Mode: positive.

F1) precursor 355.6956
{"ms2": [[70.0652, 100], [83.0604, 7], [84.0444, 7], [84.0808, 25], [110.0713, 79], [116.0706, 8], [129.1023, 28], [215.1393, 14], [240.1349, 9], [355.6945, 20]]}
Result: Small ions: 129.1023 C6H13N2O+, 116.0706 C5H10NO2+, 110.0713 C5H8N3+, 84.0808 C5H10N+, 84.0444 C4H6NO+, 83.0604 C4H7N2+, 70.0652 C4H8N+. Possible markers: 110.0713 (histidine immonium), 84.0808 (lysine or pipecolate immonium), 70.0652 (proline immonium). tR 1.4 min.

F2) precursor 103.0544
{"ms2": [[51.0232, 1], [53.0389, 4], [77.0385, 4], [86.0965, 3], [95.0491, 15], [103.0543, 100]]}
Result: Small ions: 77.0385 C6H5+, 51.0232 C4H3+. tR 1.6 min.

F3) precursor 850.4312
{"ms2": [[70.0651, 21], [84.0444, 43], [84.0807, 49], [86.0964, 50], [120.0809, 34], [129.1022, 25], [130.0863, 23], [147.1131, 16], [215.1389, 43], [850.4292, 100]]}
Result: Small ions: 147.1131 C6H15N2O2+, 130.0863 C6H12NO2+, 129.1022 C6H13N2O+, 120.0809 C8H10N+, 86.0964 C5H12N+, 84.0807 C5H10N+, 84.0444 C4H6NO+, 70.0651 C4H8N+. Possible markers: 120.0809 (phenylalanine immonium), 86.0964 (leucine or isoleucine immonium), 84.0807 (lysine or pipecolate immonium). tR 3.5 min.

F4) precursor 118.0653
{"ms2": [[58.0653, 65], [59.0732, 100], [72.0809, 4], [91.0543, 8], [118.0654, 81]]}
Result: Ion formula C8H8N+; adduct and structure open. tR 2.8 min.

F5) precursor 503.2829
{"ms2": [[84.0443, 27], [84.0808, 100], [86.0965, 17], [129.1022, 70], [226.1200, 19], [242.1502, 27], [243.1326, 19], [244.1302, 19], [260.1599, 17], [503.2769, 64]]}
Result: Small ions: 129.1022 C6H13N2O+, 86.0965 C5H12N+, 84.0808 C5H10N+, 84.0443 C4H6NO+. Possible markers: 86.0965 (leucine or isoleucine immonium), 84.0808 (lysine or pipecolate immonium), 84.0443 (glutamate or glutamine fragment). Candidate ion formulas, none certain: C21H39N6O8+ (score 0.16, explains 93%). tR 1.4 min.

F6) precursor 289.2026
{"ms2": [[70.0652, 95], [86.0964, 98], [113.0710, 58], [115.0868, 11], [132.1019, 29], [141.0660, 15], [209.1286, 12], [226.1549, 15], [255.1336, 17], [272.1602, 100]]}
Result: Small ions: 115.0868 C5H11N2O+, 113.0710 C5H9N2O+, 86.0964 C5H12N+, 70.0652 C4H8N+. Possible markers: 86.0964 (leucine or isoleucine immonium), 70.0652 (proline immonium). tR 1.8 min.

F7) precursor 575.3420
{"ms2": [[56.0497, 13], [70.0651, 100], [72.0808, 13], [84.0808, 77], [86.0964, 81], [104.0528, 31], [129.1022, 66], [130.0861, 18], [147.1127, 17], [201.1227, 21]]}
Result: Small ions: 147.1127 C6H15N2O2+, 130.0861 C6H12NO2+, 129.1022 C6H13N2O+, 86.0964 C5H12N+, 84.0808 C5H10N+, 72.0808 C4H10N+, 70.0651 C4H8N+, 56.0497 C3H6N+. Possible markers: 86.0964 (leucine or isoleucine immonium), 84.0808 (lysine or pipecolate immonium), 70.0651 (proline immonium). tR 3.5 min.

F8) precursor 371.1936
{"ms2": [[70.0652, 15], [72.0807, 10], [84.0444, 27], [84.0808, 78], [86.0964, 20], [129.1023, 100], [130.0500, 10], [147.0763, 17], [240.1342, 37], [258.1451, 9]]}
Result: Tentative composition C16H27N4O6+. Confidence 0.54. tR 3.5 min.
Peaks:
  m/z 258.1451 C11H20N3O4+
  m/z 240.1342 C11H18N3O3+
  m/z 147.0763 C5H11N2O3+
  m/z 130.0500 C5H8NO3+
  m/z 129.1023 C6H13N2O+
  m/z 86.0964 C5H12N+
  m/z 84.0808 C5H10N+
  m/z 84.0444 C4H6NO+
  m/z 72.0807 C4H10N+
  m/z 70.0652 C4H8N+

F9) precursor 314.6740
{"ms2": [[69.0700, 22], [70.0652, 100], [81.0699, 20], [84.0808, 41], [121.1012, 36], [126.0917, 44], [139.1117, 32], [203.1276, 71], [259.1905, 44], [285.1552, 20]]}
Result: Small ions: 84.0808 C5H10N+, 81.0699 C6H9+, 70.0652 C4H8N+, 69.0700 C5H9+. Possible markers: 84.0808 (lysine or pipecolate immonium), 70.0652 (proline immonium). tR 2.6 min.

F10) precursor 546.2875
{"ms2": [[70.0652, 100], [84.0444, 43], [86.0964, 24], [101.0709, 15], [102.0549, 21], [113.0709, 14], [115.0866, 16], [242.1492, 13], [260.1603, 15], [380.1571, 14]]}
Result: Small ions: 115.0866 C5H11N2O+, 113.0709 C5H9N2O+, 102.0549 C4H8NO2+, 101.0709 C4H9N2O+, 86.0964 C5H12N+, 84.0444 C4H6NO+, 70.0652 C4H8N+. Possible markers: 86.0964 (leucine or isoleucine immonium), 84.0444 (glutamate or glutamine fragment), 70.0652 (proline immonium). tR 3.2 min.

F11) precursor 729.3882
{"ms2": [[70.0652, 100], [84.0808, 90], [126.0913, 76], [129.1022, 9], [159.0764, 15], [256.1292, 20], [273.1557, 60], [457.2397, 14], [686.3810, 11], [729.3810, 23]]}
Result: Precursor loses HNCO to 686.3810. Small ions: 159.0764 C6H11N2O3+, 129.1022 C6H13N2O+, 126.0913 C7H12NO+, 84.0808 C5H10N+, 70.0652 C4H8N+. Possible markers: 84.0808 (lysine or pipecolate immonium), 70.0652 (proline immonium). tR 2.9 min.

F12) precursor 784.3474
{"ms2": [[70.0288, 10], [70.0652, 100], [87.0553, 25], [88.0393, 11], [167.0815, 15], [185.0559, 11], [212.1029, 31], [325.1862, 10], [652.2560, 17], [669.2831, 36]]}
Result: Small ions: 167.0815 C8H11N2O2+, 88.0393 C3H6NO2+, 87.0553 C3H7N2O+, 70.0652 C4H8N+, 70.0288 C3H4NO+. Possible markers: 70.0652 (proline immonium). tR 3.7 min.

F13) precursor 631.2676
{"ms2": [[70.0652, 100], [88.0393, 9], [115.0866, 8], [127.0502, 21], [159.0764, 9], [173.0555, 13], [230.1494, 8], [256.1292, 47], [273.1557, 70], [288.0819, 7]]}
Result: Small ions: 173.0555 C6H9N2O4+, 159.0764 C6H11N2O3+, 127.0502 C5H7N2O2+, 115.0866 C5H11N2O+, 88.0393 C3H6NO2+, 70.0652 C4H8N+. Possible markers: 70.0652 (proline immonium). Candidate ion formulas, none certain: C23H43N4O16+ (score 0.25, explains 95%). tR 1.2 min.

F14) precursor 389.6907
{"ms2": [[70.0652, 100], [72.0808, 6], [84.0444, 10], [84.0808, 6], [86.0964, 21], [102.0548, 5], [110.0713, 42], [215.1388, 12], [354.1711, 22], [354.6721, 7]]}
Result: Small ions: 110.0713 C5H8N3+, 102.0548 C4H8NO2+, 86.0964 C5H12N+, 84.0808 C5H10N+, 84.0444 C4H6NO+, 72.0808 C4H10N+, 70.0652 C4H8N+. Possible markers: 110.0713 (histidine immonium), 86.0964 (leucine or isoleucine immonium), 70.0652 (proline immonium). tR 3.0 min.

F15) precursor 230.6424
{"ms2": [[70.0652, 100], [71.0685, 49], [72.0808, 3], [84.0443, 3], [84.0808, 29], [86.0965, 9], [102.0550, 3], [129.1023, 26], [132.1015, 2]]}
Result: Not annotated. tR 2.3 min.

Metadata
Organism or sample type: Homo sapiens
Mass spectrometer: Q Exactive
Sample: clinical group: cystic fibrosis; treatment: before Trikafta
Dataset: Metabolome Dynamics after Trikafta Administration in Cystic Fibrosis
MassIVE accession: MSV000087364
